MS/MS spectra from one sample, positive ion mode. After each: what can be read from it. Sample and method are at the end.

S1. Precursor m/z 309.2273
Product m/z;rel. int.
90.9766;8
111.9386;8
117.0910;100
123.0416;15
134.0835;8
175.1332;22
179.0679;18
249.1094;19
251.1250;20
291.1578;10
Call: [M+H]+ of C15H32O6; a weak lead is PPG (5), CC(O)COC(C)COC(C)COC(C)COC(C)CO or something close to it. Class: Organooxygen compounds. (p = 0.52). RT 5.5 min.
Ranked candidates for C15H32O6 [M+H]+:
  PPG (5), CC(O)COC(C)COC(C)COC(C)COC(C)CO, p=14%
  OCCCOCCCOCCCOCCCOCCCO, p=11%
  COC(C)COCC(C)OCCOC(C)COCC(C)O, p=4%
  not listed, p=71%

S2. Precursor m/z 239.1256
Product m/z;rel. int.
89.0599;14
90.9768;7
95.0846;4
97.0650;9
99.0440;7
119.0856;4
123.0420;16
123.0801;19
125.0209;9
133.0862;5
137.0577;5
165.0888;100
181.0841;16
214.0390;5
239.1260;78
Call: Ion C11H20NaO4+, likely [M+Na]+ of C11H20O4; structure open. (p = 0.80). RT 5.5 min.

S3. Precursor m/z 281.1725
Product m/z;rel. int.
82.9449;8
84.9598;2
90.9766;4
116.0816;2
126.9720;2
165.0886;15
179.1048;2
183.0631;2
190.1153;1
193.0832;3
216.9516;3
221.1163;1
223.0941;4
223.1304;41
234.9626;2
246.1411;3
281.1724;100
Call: Ion C14H26NaO4+, likely [M+Na]+ of C14H26O4; structure open. (p = 0.83). RT 5.6 min.
Ranked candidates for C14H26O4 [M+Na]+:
  Valproate pivoxil, CCCC(CCC)C(=O)OCOC(=O)C(C)(C)C, p=22%
  not listed, p=78%

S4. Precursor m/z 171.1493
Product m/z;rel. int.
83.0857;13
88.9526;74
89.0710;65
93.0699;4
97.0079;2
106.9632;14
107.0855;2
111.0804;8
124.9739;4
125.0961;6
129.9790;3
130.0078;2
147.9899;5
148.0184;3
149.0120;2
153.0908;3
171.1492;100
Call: Ion C9H19N2O+, likely [M+H]+ of C9H18N2O; structure open. RT 5.6 min.

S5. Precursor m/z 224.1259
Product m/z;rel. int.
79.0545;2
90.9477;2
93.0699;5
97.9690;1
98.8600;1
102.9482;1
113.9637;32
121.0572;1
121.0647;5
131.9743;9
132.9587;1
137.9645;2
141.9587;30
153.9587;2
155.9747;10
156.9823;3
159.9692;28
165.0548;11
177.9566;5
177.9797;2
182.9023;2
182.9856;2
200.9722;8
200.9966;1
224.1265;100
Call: Composition C10H19NNaO3+; not identified further. This ion alone may not settle the call. Much of the strong signal is not assigned to this ion. RT 5.6 min.

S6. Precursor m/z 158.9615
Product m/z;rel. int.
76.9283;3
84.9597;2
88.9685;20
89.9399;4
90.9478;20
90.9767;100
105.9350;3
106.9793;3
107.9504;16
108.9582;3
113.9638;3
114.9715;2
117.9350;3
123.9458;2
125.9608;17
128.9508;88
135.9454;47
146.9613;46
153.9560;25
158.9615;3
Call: Likely inorganic or metal-containing ion. (p = 0.80). RT 5.6 min.

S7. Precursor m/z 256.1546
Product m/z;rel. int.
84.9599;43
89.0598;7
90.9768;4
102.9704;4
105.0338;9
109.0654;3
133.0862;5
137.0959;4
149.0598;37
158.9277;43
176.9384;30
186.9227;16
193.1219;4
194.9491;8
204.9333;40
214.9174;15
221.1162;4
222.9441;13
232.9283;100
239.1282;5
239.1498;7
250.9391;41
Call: Likely inorganic or metal-containing ion. (p = 0.80). RT 5.7 min.

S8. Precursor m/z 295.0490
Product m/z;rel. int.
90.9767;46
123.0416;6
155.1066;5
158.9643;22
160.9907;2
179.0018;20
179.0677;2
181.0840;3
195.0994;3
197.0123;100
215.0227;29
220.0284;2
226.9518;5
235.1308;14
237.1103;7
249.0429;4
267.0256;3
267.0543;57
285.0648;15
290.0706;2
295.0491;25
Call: Likely metal adduct ion. (p = 0.83). RT 5.7 min.

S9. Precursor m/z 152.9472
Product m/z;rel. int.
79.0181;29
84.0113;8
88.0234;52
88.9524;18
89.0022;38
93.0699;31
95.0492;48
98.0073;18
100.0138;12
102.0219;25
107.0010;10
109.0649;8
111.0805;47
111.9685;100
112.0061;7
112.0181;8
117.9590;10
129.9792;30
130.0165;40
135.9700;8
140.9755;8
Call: Unassigned. RT 5.8 min.

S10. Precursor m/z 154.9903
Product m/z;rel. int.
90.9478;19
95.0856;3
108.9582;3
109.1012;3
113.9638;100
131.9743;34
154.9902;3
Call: Reads as iron adduct ion (FeC4H7N2O+). (p = 0.92). RT 5.8 min.

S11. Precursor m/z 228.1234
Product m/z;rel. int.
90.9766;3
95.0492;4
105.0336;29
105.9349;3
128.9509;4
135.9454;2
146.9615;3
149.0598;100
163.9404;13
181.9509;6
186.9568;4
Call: [M+NH4]+ of C11H14O4, probably 2-(2-Hydroxyethoxy)ethyl benzoate, O=C(OCCOCCO)c1ccccc1. Class: Benzene and substituted derivatives. (p = 0.79). RT 5.8 min.
Ranked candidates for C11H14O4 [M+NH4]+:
  2-(2-Hydroxyethoxy)ethyl benzoate, O=C(OCCOCCO)c1ccccc1, p=79%
  not listed, p=21%

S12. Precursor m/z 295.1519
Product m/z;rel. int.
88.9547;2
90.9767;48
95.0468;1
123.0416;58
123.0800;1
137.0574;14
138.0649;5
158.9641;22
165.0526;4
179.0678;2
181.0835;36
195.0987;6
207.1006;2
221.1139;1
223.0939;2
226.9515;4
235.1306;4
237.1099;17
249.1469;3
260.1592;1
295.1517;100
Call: Best ion formula, uncertain: C14H24NaO5+. A better scan would help confirm this. (p = 0.73). RT 5.8 min.

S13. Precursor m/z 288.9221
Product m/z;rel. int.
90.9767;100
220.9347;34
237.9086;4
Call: Likely inorganic or metal-containing ion. (p = 0.80). RT 5.9 min.

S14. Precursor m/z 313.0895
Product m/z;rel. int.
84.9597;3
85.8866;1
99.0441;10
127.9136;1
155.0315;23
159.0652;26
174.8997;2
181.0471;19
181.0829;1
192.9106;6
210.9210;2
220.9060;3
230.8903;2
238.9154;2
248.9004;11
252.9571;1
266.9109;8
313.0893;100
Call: Losses from the precursor: C5H8O4 to 181.0471. RT 6.0 min.

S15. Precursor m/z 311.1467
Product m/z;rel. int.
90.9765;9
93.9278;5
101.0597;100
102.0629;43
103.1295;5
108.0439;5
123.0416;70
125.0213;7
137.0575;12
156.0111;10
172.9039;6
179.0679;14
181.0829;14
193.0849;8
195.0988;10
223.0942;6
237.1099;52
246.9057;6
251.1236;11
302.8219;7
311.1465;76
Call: Ion C14H24NaO6+, likely [M+Na]+ of C14H24O6; structure open. (p = 0.77). RT 6.2 min.

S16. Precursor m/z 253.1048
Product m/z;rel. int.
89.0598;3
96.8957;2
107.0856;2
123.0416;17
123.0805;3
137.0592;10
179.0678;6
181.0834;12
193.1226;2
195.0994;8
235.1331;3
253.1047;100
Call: Ion C11H18NaO5+, likely [M+Na]+ of C11H18O5; structure open. (p = 0.81). RT 6.3 min.

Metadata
Mass spectrometer: Q Exactive
Run type: blank
Dataset: DOM - Patagonia Fjord
